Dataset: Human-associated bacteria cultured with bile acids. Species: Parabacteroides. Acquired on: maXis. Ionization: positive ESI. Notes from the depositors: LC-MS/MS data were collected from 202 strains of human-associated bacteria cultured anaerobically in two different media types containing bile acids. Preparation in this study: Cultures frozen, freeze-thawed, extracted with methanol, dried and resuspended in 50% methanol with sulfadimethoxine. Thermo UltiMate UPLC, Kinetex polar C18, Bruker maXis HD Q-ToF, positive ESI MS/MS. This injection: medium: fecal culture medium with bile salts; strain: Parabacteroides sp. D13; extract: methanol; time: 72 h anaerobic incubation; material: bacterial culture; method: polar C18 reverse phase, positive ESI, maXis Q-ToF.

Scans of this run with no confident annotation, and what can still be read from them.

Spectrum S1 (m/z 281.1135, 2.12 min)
88.0398 8 C3H6NO2+
118.0539 5
120.0812 100 C8H10N+
121.0832 6
139.9845 6
154.0648 5 C11H8N+
166.0878 23
175.0863 19 C10H11N2O+
188.1048 7
200.0714 12 C12H10NO2+ (loss of CH7NO3)
-> Tentatively Asp-Phe, NC(CC(=O)O)C(=O)NC(Cc1ccccc1)C(=O)O or a related isomer (C13H16N2O5, [M+H]+). Class: Carboxylic acids and derivatives.
Structure candidates for C13H16N2O5 [M+H]+, most likely first: Asp-Phe, NC(CC(=O)O)C(=O)NC(Cc1ccccc1)C(=O)O 0.56 | H-phe-asp-oh, NC(Cc1ccccc1)C(=O)NC(CC(=O)O)C(=O)O 0.19 | other 0.25

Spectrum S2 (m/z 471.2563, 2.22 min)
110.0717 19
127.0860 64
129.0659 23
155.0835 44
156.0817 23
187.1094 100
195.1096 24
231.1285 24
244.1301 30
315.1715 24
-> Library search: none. Formula: undetermined. Low-mass fragments fit 129.0659 C5H9N2O2+.

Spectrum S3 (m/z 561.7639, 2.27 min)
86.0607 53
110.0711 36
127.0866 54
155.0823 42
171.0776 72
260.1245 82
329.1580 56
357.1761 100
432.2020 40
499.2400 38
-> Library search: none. Formula: undetermined. Low-mass fragments fit 127.0866 C6H11N2O+, 110.0711 C5H8N3+, 86.0607 C4H8NO+. Possible markers: 110.0711 (histidine immonium).

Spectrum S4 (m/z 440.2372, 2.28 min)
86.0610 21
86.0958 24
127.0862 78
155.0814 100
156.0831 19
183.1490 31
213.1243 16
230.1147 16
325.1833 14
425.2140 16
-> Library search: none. Formula: undetermined. Low-mass fragments fit 86.0958 C5H12N+. Possible markers: 86.0958 (leucine or isoleucine immonium).

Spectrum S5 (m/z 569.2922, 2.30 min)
86.0603 23 C4H8NO+
143.0827 25
155.0818 19 C7H11N2O2+
171.0767 42 C7H11N2O3+
173.0930 18 C7H13N2O3+
284.1254 17
286.1404 60 C12H20N3O5+
399.1881 100 C17H27N4O7+
400.1884 34
456.2076 28 C19H30N5O8+
-> Tentative composition C25H41N6O9+.

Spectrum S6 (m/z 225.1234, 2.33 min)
82.0664 3
84.0816 12 C5H10N+
91.0536 4 C7H7+
106.0655 3
134.0972 100 C9H12N+ (loss of C2H5NO3)
135.0991 9
136.0757 2
141.0995 3
161.1074 18 C10H13N2+ (loss of CH2O2 + H2O)
197.1273 2
-> Tentative composition C11H17N2O3+.

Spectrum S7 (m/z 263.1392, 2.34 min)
84.0452 42 C4H6NO+
84.0806 41 C5H10N+
86.0994 35
91.0535 42 C7H7+
103.0541 26 C8H7+
110.0719 39
120.0817 100 C8H10N+
129.1055 29
144.0834 23
175.0865 64 C10H11N2O+ (loss of C4H8O2)
-> Tentative composition C14H19N2O3+.

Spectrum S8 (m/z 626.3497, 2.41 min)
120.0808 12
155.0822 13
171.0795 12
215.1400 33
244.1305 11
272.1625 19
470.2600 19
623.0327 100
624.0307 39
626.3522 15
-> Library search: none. Formula: undetermined. Low-mass fragments fit 120.0808 C8H10N+.

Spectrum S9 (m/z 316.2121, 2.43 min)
81.0684 14
84.0807 7 C5H10N+
86.0613 7
86.0964 19 C5H12N+
102.0914 100 C5H12NO+
103.0951 10
115.0404 11
116.0710 14 C5H10NO2+
123.1163 44 C9H15+
316.2140 13 precursor
-> C16H30NO5+; most likely C16H29NO5 as [M+H]+. No structure assigned. A better scan would help confirm this.
Structure candidates for C16H29NO5 [M+H]+, most likely first: COC(=O)CCC(=O)OCCN1C(C)(C)CC(O)CC1(C)C 0.09 | CC1(C)CC(OC(=O)CCCC(=O)O)CC(C)(C)N1CCO (in silico) 0.03 | other 0.88

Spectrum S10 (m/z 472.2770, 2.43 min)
86.0612 17
86.0955 36 C5H12N+
116.0703 31 C5H10NO2+
143.1182 93 C7H15N2O+
159.1140 31
171.1131 43 C8H15N2O2+
189.0839 17
240.1339 100 C11H18N3O3+
241.1355 24
258.1465 29
-> Tentative composition C21H38N5O7+.

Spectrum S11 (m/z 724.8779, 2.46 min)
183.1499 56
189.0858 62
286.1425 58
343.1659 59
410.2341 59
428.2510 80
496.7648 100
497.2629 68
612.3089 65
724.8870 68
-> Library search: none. Formula: undetermined.

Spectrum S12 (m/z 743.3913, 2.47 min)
86.0970 12 C5H12N+
129.1036 13
189.0882 16 C8H9N6+
225.1600 14 C12H21N2O2+
313.1863 40
318.1294 100
319.1333 13
327.2048 27 C16H23N8+
398.2759 26
426.2742 15
-> Tentative composition C32H55N8O12+.

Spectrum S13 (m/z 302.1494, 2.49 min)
86.0972 18 C5H12N+
114.0558 13 C5H8NO2+
130.0654 46 C9H8N+
132.0803 26 C9H10N+
143.1188 19 C7H15N2O+
144.0815 12 C10H10N+
159.0916 100 C10H11N2+
160.0945 12
170.0608 28 C11H8NO+
285.1231 14 C16H17N2O3+ (loss of NH3)
-> Likely trp-pro, NC(Cc1c[nH]c2ccccc12)C(=O)N1CCCC1C(=O)O or a close isomer (C16H19N3O3, [M+H]+).
Structure candidates for C16H19N3O3 [M+H]+, most likely first: trp-pro, NC(Cc1c[nH]c2ccccc12)C(=O)N1CCCC1C(=O)O 0.76 | other 0.24

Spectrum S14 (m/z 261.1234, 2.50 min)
86.0600 19 C4H8NO+
103.0536 6 C8H7+
116.0712 7 C5H10NO2+
120.0807 100 C8H10N+
121.0836 7
160.1113 10 C11H14N+
170.0681 17 C7H10N2O3+•
170.0967 7 C12H12N+ (loss of C2H5NO3)
187.1236 13 C12H15N2+ (loss of C2H2O3)
215.1183 6 C13H15N2O+ (loss of CH2O2)
-> [M+H]+ of C14H16N2O3; best candidate, uncertain: cyclo(Phe-4-Hyp), O=C1C(Cc2ccccc2)N=C(O)C2CC(O)CN12.
Structure candidates for C14H16N2O3 [M+H]+, most likely first: cyclo(Phe-4-Hyp), O=C1C(Cc2ccccc2)N=C(O)C2CC(O)CN12 0.68 | cyclo(-L-Phe-D-6-Hyp), O=C1C(Cc2ccccc2)N=C(O)C2(O)CCCN12 0.10 | other 0.22

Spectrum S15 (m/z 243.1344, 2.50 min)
84.0449 100 C4H6NO+
84.0822 12
85.0453 13
86.0957 88 C5H12N+
107.0495 11 C7H7O+
121.0669 12
129.0677 27
132.1041 21
144.1025 26 C7H14NO2+ (loss of C4H5NO2)
197.1317 19
-> C11H19N2O4+; most likely C11H18N2O4 as [M+H]+. No structure assigned. Class: Carboxylic acids and derivatives. A better scan would help confirm this.
Structure candidates for C11H18N2O4 [M+H]+, most likely first: Pyroglutamylleucine, CC(C)CC(NC(=O)C1CCC(=O)N1)C(=O)O 0.08 | PyroglutamylIsoleucine, CCC(C)C(NC(=O)C1CCC(=O)N1)C(=O)O 0.03 | other 0.89

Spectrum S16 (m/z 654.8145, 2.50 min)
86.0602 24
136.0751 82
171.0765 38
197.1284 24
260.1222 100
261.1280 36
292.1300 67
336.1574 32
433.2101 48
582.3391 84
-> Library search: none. Formula: undetermined. Low-mass fragments fit 171.0765 C7H11N2O3+, 86.0602 C4H8NO+.

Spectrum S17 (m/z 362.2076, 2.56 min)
86.0968 29 C5H12N+
116.0719 29
120.0796 54
130.0513 24
169.1337 100 C9H17N2O+
170.0606 16 C11H8NO+
197.1277 12 C10H17N2O2+
201.1243 52 C9H17N2O3+
213.1230 25 C10H17N2O3+
217.1343 16 C13H17N2O+
-> C19H28N3O4+; most likely C19H27N3O4 as [M+H]+. No structure assigned.
Structure candidates, most likely first: Pro-Val-Phe, CC(C)C(NC(=O)C1CCCN1)C(=O)NC(Cc1ccccc1)C(=O)O as [M+H]+ 0.06 | Leu-Thr-Phe, CC(C)CC(N)C(=O)NC(C(=O)NC(Cc1ccccc1)C(=O)O)C(C)O as [M+H-H2O]+ 0.05 | other 0.89

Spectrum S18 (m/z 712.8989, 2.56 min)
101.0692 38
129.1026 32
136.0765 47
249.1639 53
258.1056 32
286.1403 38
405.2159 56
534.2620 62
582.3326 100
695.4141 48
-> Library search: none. Formula: undetermined. Low-mass fragments fit 136.0765 C8H10NO+, 129.1026 C6H13N2O+. Possible markers: 136.0765 (tyrosine immonium).

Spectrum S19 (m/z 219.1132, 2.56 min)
91.0534 17 C7H7+
103.0545 13 C8H7+
113.0402 8
120.0810 100 C8H10N+ (loss of C4H5NO2)
128.0572 9
144.0808 12 C10H10N+ (loss of C2H5NO2)
146.0971 14 C10H12N+ (loss of C2H3NO2)
161.0496 7
174.0907 7 C11H12NO+ (loss of CH3NO)
192.0810 8
-> C12H15N2O2+; most likely C12H14N2O2 as [M+H]+. No structure assigned. Class: Carboxylic acids and derivatives. A better scan would help confirm this.
Structure candidates for C12H14N2O2 [M+H]+, most likely first: Cyclo(L-Phe-Ala), CC1NC(=O)C(Cc2ccccc2)NC1=O 0.23 | other 0.77

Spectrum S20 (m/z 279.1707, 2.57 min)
86.0971 8 C5H12N+
93.0705 2
103.0536 11 C8H7+
104.0573 4
107.0486 3
120.0809 100 C8H10N+
121.0833 11
136.0749 13 C8H10NO+
171.1122 5 C8H15N2O2+
204.1328 2
-> Tentatively 2-[[(2S)-2-amino-3-phenylpropanoyl]amino]hexanoic acid, CCCCC(NC(=O)C(N)Cc1ccccc1)C(=O)O or a related isomer (C15H22N2O3, [M+H]+).

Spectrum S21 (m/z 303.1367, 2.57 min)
84.0446 49 C4H6NO+
86.0970 56 C5H12N+
126.0373 23 C6H8NS+
130.0494 22 C5H8NO3+
143.1167 42
144.0477 22 C6H10NOS+
154.1243 45
159.0890 18
172.0429 39 C7H10NO2S+
190.0530 100 C7H12NO3S+
-> Tentative composition C13H23N2O4S+. A better scan would help confirm this.

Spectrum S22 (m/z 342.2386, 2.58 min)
86.0968 100 C5H12N+
114.0872 5
137.0585 5
183.1469 28
185.1676 8
186.0965 5
199.1845 12
229.1564 10
231.1760 6
317.0827 5
-> Tentative composition C17H32N3O4+.

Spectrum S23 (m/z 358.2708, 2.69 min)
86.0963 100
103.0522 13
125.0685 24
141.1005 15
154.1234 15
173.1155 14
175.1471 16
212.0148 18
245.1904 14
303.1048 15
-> The ion is C18H36N3O4+. A better scan would help confirm this. Much of the strong signal is not assigned to this ion.

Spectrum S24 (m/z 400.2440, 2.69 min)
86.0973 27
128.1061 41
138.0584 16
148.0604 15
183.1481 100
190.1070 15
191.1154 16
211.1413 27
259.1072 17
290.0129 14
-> Tentative composition C19H34N3O6+. A better scan would help confirm this.

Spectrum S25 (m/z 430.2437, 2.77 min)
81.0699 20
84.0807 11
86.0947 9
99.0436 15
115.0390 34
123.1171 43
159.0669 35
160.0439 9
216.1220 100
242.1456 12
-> Tentative composition C21H36NO8+.

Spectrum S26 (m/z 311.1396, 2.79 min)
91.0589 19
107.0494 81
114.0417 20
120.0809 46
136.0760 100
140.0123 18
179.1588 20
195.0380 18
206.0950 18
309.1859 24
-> C18H19N2O3+; most likely C18H18N2O3 as [M+H]+. No structure assigned.

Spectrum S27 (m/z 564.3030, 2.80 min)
86.0962 38 C5H12N+
120.0807 100 C8H10N+
258.1441 32 C11H20N3O4+
263.1021 23 C13H15N2O4+
286.1368 34 C7H20N5O7+
320.1238 38 C15H18N3O5+
321.1326 13 C17H21O6+
387.2022 15
405.2109 43 C17H31N3O8+•
406.2132 16
-> Tentative composition C27H42N5O8+.

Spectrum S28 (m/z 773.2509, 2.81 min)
85.0271 8
153.0184 10 C7H5O4+
177.0549 20 C10H9O3+
195.0300 19
263.0518 12
303.0866 100 C16H15O6+
304.0913 19
327.0894 9
345.0976 12 C18H17O7+
413.1179 9 C29H17O3+
-> Tentative composition C34H45O20+. A better scan would help confirm this.

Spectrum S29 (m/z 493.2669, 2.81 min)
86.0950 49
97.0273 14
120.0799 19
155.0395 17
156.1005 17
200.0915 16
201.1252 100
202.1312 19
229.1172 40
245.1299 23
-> The ion is C24H37N4O7+. A better scan would help confirm this.

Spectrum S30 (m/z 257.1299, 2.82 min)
84.9624 6
106.0654 100 C7H8N+
114.0515 7
117.0364 5
132.0468 9
152.1060 12
157.9868 9
164.0673 6
177.0568 6
225.1015 12 C14H13N2O+ (loss of CH4O)
-> Tentative composition C15H17N2O2+. A better scan would help confirm this.

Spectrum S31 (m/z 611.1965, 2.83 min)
85.0281 8 C4H5O2+
177.0537 12
179.0337 12 C9H7O4+
195.0276 10
219.0303 6
263.0511 6
301.0706 100 C16H13O6+
302.0708 12
303.0864 89 C16H15O6+
304.0904 27
-> Likely Hesperidin, COc1ccc(C2CC(=O)c3c(O)cc(OC4OC(COC5OC(C)C(O)C(O)C5O)C(O)C(O)C4O)cc3O2)cc1O or a close isomer (C28H34O15, [M+H]+). Class: Flavonoids.
Structure candidates for C28H34O15 [M+H]+, most likely first: Hesperidin, COc1ccc(C2CC(=O)c3c(O)cc(OC4OC(COC5OC(C)C(O)C(O)C5O)C(O)C(O)C4O)cc3O2)cc1O 0.41 | Neohesperidin, COc1ccc(C2CC(=O)c3c(O)cc(OC4OC(CO)C(O)C(O)C4OC4OC(C)C(O)C(O)C4O)cc3O2)cc1O 0.11 | other 0.48

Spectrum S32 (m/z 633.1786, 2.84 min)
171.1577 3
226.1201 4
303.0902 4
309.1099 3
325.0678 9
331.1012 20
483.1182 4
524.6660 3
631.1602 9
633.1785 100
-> The ion is C28H34NaO15+.

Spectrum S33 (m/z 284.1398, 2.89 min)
126.0565 2
130.0654 100 C9H8N+
131.0705 11
132.0769 7 C4H10N3O2+
168.0950 2
170.0611 10 C11H8NO+
195.0600 4
200.0728 3
254.0928 2
284.1391 4 precursor
-> cyclo(L-Trp-L-Pro), O=C1NC(Cc2c[nH]c3ccccc23)C(=O)N2CCCC12 or a close isomer (C16H17N3O2, [M+H]+). Class: Carboxylic acids and derivatives. A better scan would help confirm this.
Structure candidates for C16H17N3O2 [M+H]+, most likely first: cyclo(L-Trp-L-Pro), O=C1NC(Cc2c[nH]c3ccccc23)C(=O)N2CCCC12 0.91 | other 0.09

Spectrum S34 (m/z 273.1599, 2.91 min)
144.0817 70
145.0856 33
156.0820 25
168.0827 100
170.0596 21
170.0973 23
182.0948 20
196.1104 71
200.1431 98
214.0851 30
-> Tentative composition C16H21N2O2+. A better scan would help confirm this.
